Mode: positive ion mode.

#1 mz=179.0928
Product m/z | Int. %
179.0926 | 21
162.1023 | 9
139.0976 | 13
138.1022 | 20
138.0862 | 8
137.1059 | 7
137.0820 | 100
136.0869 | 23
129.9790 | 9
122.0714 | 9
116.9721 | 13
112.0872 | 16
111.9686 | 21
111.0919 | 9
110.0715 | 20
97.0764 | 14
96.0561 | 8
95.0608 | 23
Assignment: Ion C8H11N4O+, likely [M+H]+ of C8H10N4O; structure open. Elutes at 6.0 min.
Fragment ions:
  95.0608 C5H7N2+ (C3H4N2O lost)
  96.0561 C4H6N3+ (C4H5NO lost)
  97.0764 C5H9N2+ (C3H2N2O lost)
  110.0715 C5H8N3+ (C3H3NO lost)
  111.0919 C6H11N2+ (C2N2O lost)
  112.0872 C5H10N3+ (C3HNO lost)
  122.0714 C6H8N3+ (C2H3NO lost)
  136.0869 C7H10N3+ (HNCO lost)
  137.0820 C6H9N4+ (C2H2O lost)
  179.0926 C8H11N4O+ (precursor)

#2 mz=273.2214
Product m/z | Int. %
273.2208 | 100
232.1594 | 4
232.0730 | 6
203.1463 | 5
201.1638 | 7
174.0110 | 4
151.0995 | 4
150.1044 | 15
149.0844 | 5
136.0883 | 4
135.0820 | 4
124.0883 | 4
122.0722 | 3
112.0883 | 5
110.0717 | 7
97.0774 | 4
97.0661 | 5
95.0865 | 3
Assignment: The ion is C19H29O+. A better scan would help confirm this. Elutes at 6.1 min.

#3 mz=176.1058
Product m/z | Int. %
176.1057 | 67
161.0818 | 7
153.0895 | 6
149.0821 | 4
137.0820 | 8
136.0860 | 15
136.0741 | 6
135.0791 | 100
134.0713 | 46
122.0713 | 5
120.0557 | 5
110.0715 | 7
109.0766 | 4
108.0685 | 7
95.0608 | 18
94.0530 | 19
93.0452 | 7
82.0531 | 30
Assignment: Small ions: 161.0818 C7H13O4+, 134.0713 C7H8N3+, 110.0715 C5H8N3+. No confident formula. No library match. Elutes at 6.0 min.

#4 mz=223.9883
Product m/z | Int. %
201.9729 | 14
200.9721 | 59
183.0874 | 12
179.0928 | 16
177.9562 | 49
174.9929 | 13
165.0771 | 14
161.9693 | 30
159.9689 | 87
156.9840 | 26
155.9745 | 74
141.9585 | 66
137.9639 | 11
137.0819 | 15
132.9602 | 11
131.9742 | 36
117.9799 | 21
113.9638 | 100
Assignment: Reads as inorganic or metal-containing ion. Elutes at 6.1 min.

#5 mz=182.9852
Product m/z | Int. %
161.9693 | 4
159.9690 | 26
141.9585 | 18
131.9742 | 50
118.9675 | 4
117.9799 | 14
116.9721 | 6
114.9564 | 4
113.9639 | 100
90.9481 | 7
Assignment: Reads as inorganic or metal-containing ion. Elutes at 6.1 min.

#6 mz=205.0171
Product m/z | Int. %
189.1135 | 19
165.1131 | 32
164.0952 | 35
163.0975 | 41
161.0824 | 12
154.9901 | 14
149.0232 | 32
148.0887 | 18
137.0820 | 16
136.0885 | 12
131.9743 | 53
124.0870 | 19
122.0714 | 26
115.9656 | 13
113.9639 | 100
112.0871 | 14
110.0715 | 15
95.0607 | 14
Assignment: Likely iron adduct ion: FeC7H9N4+. A better scan would help confirm this. Elutes at 6.0 min.

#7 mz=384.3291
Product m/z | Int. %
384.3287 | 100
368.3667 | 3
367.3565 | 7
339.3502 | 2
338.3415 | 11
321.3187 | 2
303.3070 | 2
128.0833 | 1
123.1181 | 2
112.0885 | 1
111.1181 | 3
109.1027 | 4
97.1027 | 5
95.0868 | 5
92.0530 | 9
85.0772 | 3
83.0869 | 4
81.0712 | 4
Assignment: Tentative composition C23H46NOS+. This spectrum alone may not be enough to confirm it. Elutes at 6.1 min.

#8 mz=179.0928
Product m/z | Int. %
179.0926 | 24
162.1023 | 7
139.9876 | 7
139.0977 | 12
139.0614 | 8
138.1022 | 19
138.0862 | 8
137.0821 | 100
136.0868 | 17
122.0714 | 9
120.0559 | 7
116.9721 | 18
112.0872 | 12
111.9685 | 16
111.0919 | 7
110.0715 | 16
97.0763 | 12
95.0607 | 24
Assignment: Ion C8H11N4O+, likely [M+H]+ of C8H10N4O; structure open. Elutes at 6.1 min.
Fragment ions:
  95.0607 C5H7N2+ (C3H4N2O lost)
  97.0763 C5H9N2+ (C3H2N2O lost)
  110.0715 C5H8N3+ (C3H3NO lost)
  111.0919 C6H11N2+ (C2N2O lost)
  112.0872 C5H10N3+ (C3HNO lost)
  120.0559 C6H6N3+ (C2H5NO lost)
  122.0714 C6H8N3+ (C2H3NO lost)
  136.0868 C7H10N3+ (HNCO lost)
  137.0821 C6H9N4+ (C2H2O lost)
  139.0614 C5H7N4O+ (C3H4 lost)
  179.0926 C8H11N4O+ (precursor)

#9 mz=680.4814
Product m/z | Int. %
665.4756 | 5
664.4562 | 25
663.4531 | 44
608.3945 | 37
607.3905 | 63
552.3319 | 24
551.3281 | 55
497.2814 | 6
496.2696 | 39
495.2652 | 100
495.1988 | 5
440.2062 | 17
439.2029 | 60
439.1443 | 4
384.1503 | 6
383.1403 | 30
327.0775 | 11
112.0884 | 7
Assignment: The ion is C42H67NO4P+. Elutes at 6.1 min.

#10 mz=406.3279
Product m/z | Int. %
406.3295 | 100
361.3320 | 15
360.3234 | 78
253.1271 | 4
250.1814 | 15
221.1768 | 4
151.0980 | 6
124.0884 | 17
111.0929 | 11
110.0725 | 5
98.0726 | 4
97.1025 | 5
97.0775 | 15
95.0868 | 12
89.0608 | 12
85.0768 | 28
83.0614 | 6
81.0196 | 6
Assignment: Tentative composition C23H45NNaO3+. Another ion of the same compound would help confirm this. Elutes at 6.1 min.

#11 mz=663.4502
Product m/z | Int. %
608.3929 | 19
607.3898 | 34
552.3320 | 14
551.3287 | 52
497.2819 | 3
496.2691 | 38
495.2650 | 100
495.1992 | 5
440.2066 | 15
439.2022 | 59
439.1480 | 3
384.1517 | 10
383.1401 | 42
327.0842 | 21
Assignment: The ion is C42H64O4P+. Elutes at 6.0 min.

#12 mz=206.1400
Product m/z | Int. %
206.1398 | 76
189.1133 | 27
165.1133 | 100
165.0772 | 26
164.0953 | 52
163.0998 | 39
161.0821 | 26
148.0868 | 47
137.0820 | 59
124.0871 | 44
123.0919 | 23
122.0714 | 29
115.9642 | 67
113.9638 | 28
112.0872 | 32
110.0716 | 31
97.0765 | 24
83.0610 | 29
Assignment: Tentative composition C10H16N5+. Elutes at 6.1 min.
Fragment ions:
  83.0610 C4H7N2+
  97.0765 C5H9N2+
  110.0716 C5H8N3+ (C5H8N2 lost)
  112.0872 C5H10N3+ (C5H6N2 lost)
  122.0714 C6H8N3+ (C4H8N2 lost)
  123.0919 C7H11N2+ (C3H5N3 lost)
  124.0871 C6H10N3+ (C4H6N2 lost)
  137.0820 C6H9N4+ (C4H7N lost)
  148.0868 C8H10N3+ (C2H6N2 lost)
  161.0821 C8H9N4+ (C2H7N lost)
  165.1133 C8H13N4+ (C2H3N lost)
  189.1133 C10H13N4+ (NH3 lost)
  206.1398 C10H16N5+ (precursor)

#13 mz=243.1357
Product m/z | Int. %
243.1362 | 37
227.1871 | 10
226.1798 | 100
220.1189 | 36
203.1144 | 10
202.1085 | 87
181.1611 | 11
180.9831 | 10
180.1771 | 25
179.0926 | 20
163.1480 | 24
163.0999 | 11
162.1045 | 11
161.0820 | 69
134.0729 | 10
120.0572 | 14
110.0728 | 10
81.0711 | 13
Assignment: The ion is C12H15N6+. Another ion of the same compound would help confirm this. Much of the strong signal is not assigned to this ion. Elutes at 6.0 min.

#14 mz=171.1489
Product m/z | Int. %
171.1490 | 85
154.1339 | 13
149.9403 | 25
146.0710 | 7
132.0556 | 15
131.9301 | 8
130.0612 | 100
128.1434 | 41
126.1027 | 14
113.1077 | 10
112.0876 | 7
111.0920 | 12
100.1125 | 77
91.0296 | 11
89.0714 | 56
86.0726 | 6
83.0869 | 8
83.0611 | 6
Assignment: Tentative composition C9H19N2O+. Elutes at 6.2 min.
Fragment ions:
  83.0611 C4H7N2+ (C5H12O lost)
  89.0714 C3H9N2O+ (C6H10 lost)
  100.1125 C6H14N+ (C3H5NO lost)
  111.0920 C6H11N2+ (C3H8O lost)
  113.1077 C6H13N2+ (C3H6O lost)
  128.1434 C8H18N+ (HNCO lost)
  171.1490 C9H19N2O+ (precursor)

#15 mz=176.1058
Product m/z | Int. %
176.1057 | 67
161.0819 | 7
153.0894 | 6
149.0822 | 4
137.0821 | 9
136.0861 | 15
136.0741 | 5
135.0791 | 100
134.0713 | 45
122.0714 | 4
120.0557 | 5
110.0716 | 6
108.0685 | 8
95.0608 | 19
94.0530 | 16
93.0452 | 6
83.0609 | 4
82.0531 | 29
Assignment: Small ions: 134.0713 C7H8N3+, 120.0557 C6H6N3+, 110.0716 C5H8N3+. No confident formula. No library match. Elutes at 6.1 min.

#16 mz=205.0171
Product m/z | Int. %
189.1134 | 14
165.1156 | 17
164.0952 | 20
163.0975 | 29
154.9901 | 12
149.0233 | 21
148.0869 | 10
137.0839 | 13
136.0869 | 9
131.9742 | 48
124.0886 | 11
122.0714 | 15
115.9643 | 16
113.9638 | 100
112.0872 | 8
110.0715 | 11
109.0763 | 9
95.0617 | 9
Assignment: Likely iron adduct ion: FeC7H9N4+. A better scan would help confirm this. Elutes at 6.1 min.

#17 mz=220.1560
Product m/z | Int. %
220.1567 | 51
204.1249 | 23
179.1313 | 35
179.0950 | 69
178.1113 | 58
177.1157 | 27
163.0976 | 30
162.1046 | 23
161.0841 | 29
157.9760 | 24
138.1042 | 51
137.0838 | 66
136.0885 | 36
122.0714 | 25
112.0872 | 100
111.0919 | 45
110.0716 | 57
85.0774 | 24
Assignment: Losses from the precursor: C3H9N to 161.0841. Small ions: 122.0714 C6H8N3+, 112.0872 C5H10N3+, 111.0919 C6H11N2+, 110.0716 C5H8N3+. Often a marker: 110.0716 (histidine immonium); isomers are possible. No confident formula. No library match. Elutes at 6.0 min.

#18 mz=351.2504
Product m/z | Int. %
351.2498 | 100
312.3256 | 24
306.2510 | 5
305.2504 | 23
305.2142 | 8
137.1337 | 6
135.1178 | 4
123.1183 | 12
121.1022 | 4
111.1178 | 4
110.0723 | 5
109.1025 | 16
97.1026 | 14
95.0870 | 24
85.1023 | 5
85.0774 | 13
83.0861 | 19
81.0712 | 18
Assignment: The ion is C19H36NaO4+. Another ion of the same compound would help confirm this. Elutes at 6.1 min.

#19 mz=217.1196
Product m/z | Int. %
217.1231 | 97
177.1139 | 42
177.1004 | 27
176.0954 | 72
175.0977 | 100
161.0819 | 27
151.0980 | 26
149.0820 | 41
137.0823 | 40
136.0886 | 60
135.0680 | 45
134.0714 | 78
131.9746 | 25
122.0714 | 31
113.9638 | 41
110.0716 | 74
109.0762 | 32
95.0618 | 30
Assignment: Small ions: 137.0823 C6H9N4+, 134.0714 C7H8N3+, 122.0714 C6H8N3+, 110.0716 C5H8N3+, 109.0762 C6H9N2+. Often a marker: 110.0716 (histidine immonium); isomers are possible. No confident formula. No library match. Elutes at 6.1 min.

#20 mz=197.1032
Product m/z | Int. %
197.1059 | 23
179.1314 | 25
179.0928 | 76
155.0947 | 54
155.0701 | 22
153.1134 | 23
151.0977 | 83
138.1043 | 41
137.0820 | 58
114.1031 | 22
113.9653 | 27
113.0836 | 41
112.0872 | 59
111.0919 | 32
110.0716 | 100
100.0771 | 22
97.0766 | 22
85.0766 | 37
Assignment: Ion C8H13N4O2+, likely [M+H]+ of C8H12N4O2; structure open. Elutes at 6.0 min.
Structure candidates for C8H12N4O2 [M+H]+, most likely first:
  2-acetamido-3-(1H-imidazol-5-yl)propanamide, CC(=O)NC(Cc1cnc[nH]1)C(N)=O (9%)
  N-acetyl-2-amino-3-(1H-imidazol-5-yl)propanamide, CC(=O)NC(=O)C(N)Cc1cnc[nH]1 (6%)
  CC(=N)NC(Cc1cnc[nH]1)C(=O)O (in silico) (3%)
  something else (82%)
Fragment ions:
  85.0766 C4H9N2+
  97.0766 C5H9N2+
  110.0716 C5H8N3+ (C3H5NO2 lost)
  111.0919 C6H11N2+ (C2H2N2O2 lost)
  112.0872 C5H10N3+ (C3H3NO2 lost)
  114.1031 C5H12N3+ (C3HNO2 lost)
  137.0820 C6H9N4+ (C2H4O2 lost)
  151.0977 C7H11N4+ (CH2O2 lost)
  153.1134 C7H13N4+ (CO2 lost)
  155.0701 C6H9N3O2+•
  179.0928 C8H11N4O+ (H2O lost)
  197.1059 C8H13N4O2+ (precursor)

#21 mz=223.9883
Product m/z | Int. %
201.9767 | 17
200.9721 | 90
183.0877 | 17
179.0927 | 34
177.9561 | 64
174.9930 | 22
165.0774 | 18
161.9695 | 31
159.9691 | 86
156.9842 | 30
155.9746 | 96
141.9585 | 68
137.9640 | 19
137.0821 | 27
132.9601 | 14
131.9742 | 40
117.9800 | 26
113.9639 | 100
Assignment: Reads as inorganic or metal-containing ion. Elutes at 6.0 min.

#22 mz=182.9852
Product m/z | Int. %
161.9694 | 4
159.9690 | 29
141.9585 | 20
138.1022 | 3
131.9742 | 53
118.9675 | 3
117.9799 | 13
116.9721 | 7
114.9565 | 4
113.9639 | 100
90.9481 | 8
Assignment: Reads as inorganic or metal-containing ion. Elutes at 6.0 min.

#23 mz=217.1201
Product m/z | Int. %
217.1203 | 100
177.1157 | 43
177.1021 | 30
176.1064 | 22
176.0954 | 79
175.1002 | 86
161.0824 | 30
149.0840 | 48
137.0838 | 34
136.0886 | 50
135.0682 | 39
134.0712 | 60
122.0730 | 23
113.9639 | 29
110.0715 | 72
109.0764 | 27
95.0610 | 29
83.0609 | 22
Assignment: Tentative composition C10H13N6+. A better scan would help confirm this. Much of the strong signal is not assigned to this ion. Elutes at 6.0 min.

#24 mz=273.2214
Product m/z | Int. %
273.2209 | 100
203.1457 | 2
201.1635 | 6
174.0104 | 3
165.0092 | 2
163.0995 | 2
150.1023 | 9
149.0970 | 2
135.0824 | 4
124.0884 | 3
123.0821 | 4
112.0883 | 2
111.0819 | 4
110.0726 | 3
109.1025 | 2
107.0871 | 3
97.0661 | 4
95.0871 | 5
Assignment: The ion is C19H29O+. A better scan would help confirm this. Elutes at 6.0 min.

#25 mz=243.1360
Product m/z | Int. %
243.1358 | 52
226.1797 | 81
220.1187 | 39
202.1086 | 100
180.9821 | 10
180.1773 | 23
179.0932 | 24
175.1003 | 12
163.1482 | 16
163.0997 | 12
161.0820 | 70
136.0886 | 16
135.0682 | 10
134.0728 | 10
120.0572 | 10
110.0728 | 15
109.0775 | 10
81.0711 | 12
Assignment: Small ions: 163.1482 C12H19+. No confident formula. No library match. Elutes at 6.1 min.

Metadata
Listed for the study as a whole: Homo sapiens, environmental samples
Mass spectrometer: Orbitrap (Q-Exactive)
Study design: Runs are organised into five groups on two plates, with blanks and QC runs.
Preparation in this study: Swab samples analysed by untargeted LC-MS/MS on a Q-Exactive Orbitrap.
Material: swab
Repository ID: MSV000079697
